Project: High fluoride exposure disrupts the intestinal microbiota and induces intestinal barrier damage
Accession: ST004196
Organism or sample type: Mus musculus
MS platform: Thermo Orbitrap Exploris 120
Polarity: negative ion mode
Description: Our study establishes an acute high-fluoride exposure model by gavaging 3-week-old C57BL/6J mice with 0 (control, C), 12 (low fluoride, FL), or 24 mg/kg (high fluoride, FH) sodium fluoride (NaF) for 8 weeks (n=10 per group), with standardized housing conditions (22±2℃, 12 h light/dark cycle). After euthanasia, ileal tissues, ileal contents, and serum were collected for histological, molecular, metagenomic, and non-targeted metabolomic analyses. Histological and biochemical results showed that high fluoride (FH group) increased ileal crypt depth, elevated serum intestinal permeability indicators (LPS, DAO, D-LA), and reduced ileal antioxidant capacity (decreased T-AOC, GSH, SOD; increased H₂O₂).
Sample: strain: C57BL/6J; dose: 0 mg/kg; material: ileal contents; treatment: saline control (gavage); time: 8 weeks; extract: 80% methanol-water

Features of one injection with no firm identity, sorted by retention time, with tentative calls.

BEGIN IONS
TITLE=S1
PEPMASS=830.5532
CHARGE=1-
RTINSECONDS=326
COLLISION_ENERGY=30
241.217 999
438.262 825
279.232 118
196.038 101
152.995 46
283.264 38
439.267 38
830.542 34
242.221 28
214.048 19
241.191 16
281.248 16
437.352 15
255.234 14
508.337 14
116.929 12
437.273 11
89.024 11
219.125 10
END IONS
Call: Ion formula probably C44H81NO11P-.
Assigned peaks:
- 152.995 C3H6O5P-
- 196.038 C5H11NO5P-
- 241.217 C15H29O2-
- 279.232 C18H31O2-
- 438.262 C20H41NO7P-

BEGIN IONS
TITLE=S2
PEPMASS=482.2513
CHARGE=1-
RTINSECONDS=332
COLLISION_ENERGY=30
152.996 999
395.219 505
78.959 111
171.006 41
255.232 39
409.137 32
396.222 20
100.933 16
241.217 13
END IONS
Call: A weak lead: LPS 15:0, C21H42NO9P, [M-H]-.
Assigned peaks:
- 78.959 O3P-
- 152.996 C3H6O5P-
- 171.006 C3H8O6P-
- 395.219 C18H36O7P- (loss of C3H5NO2)

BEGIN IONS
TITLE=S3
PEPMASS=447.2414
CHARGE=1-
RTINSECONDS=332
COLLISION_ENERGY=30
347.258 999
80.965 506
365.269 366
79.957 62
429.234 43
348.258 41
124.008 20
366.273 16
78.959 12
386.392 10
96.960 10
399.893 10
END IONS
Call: Ion formula probably C22H39O7S-.
Assigned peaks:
- 80.965 HO3S-
- 347.258 C22H35O3- (loss of H4O4S)
- 365.269 C22H37O4- (loss of H2O3S)

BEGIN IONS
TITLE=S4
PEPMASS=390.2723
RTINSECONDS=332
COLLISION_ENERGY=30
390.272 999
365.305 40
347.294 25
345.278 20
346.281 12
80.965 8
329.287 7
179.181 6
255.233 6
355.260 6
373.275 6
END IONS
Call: Ion formula C24H37O4-; adduct and structure open. What was isolated is the M+1 isotope of that ion.

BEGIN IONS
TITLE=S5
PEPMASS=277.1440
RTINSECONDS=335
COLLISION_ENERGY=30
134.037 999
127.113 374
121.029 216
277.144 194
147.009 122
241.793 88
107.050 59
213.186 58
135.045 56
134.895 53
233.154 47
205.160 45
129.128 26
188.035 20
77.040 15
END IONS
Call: Likely formula C16H22O4 ([M-H]-, ion C16H21O4-). Class: Benzene and substituted derivatives.
Possible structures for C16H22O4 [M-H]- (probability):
- 0.30 MEHP, CCCCC(CC)COC(=O)c1ccccc1C(=O)O
- 0.11 Octyl hydrogen phthalate, CCCCCCCCOC(=O)c1ccccc1C(=O)O
- 0.59 something else
Assigned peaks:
- 107.050 C7H7O-
- 121.029 C7H5O2-
- 127.113 C8H15O-
- 134.037 C8H6O2-•
- 135.045 C8H7O2-
- 205.160 C14H21O- (loss of C2O3)
- 233.154 C15H21O2- (loss of CO2)
- 277.144 C16H21O4- (precursor)

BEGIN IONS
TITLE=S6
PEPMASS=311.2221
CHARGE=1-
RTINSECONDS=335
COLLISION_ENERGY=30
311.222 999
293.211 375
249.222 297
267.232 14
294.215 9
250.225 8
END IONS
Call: A weak lead: FA 18:2;O2, C18H32O4, [M-H]-.
Assigned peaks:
- 249.222 C17H29O- (loss of CH2O3)
- 293.211 C18H29O3- (loss of H2O)
- 311.222 C18H31O4- (precursor)

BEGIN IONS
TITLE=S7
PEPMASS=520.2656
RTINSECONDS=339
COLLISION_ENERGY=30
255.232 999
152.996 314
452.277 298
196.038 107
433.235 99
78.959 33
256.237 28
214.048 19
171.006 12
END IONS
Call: Candidate ion formulas, none certain: C24H43NO9P- 0.42.

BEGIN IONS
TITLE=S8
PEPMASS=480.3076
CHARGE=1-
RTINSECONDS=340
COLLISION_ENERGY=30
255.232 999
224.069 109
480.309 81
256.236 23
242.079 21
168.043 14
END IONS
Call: Likely formula C23H48NO7P ([M-H]-, ion C23H47NO7P-). Class: Glycerophospholipids.
Possible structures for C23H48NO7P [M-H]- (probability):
- 0.30 CCCCCCCCCCCCCCCC(=O)OCC(O)COP(=O)(O)OCCN(C)C
- 0.70 something else
Assigned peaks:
- 224.069 C7H15NO5P-
- 255.232 C16H31O2-
- 480.309 C23H47NO7P- (precursor)

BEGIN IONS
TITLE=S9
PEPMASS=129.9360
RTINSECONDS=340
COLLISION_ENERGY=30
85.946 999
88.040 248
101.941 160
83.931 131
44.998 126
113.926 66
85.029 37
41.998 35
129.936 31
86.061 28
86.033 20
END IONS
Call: Reads as inorganic or metal-containing ion.

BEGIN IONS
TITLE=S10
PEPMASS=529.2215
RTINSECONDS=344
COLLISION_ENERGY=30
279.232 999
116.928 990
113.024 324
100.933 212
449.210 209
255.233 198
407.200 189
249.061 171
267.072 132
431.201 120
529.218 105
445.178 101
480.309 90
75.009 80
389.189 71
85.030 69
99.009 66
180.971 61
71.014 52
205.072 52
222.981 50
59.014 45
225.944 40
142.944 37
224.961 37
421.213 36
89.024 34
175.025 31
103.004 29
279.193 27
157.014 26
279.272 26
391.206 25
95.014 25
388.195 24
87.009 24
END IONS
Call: Unassigned. The spectrum may be mixed.

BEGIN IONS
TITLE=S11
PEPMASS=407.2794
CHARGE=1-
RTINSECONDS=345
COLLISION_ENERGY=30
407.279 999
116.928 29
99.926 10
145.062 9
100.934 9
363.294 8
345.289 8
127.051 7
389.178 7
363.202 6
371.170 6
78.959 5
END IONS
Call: Ion formula probably C24H39O5-. A better scan would help confirm this.

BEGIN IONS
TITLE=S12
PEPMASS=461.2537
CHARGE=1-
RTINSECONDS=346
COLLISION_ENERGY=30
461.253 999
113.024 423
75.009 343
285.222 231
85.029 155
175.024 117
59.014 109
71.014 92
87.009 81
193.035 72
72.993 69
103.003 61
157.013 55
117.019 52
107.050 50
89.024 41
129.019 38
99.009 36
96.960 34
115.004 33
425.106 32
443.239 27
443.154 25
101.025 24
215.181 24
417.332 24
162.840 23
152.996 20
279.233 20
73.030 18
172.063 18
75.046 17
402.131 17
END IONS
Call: Ion formula probably C26H37O7-.
Assigned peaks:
- 59.014 C2H3O2-
- 71.014 C3H3O2-
- 72.993 C2HO3-
- 73.030 C3H5O2-
- 75.009 C2H3O3-
- 75.046 C3H7O2-
- 85.029 C4H5O2-
- 87.009 C3H3O3-
- 89.024 C3H5O3-
- 99.009 C4H3O3-
- 101.025 C4H5O3-
- 103.003 C3H3O4-
- 107.050 C7H7O-
- 113.024 C5H5O3-
- 115.004 C4H3O4-
- 117.019 C4H5O4-
- 129.019 C5H5O4-
- 157.013 C6H5O5-
- 175.024 C6H7O6-
- 193.035 C6H9O7-
- 215.181 C16H23-
- 279.233 C18H31O2-
- 285.222 C20H29O-
- 461.253 C26H37O7- (precursor)

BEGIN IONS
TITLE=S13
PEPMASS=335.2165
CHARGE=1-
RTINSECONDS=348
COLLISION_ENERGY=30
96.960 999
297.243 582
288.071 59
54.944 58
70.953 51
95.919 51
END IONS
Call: Ion formula probably C18H34ClO3-. What was isolated is the M+2 isotope of that ion.

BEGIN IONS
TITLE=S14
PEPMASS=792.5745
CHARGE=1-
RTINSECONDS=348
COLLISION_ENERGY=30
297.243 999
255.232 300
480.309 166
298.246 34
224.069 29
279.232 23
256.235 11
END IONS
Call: Ion formula probably C42H83NO10P-.
Assigned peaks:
- 255.232 C16H31O2-
- 297.243 C18H33O3-
- 480.309 C23H47NO7P-

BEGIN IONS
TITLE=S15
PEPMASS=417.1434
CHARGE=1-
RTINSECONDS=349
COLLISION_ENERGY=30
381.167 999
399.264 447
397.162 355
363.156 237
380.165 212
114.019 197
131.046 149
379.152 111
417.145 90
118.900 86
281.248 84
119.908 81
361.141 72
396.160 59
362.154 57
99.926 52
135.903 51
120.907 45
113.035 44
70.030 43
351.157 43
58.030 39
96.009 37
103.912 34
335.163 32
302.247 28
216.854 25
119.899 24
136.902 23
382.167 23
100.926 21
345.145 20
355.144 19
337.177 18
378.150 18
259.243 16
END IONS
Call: Mass differences fit HCl to 381.167.

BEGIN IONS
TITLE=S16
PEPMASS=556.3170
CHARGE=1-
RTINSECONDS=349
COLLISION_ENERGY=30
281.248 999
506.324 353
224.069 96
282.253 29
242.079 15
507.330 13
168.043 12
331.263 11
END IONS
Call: A weak lead: LPC 18:1, C26H52NO7P, [M+Cl]-.
Assigned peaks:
- 281.248 C18H33O2-
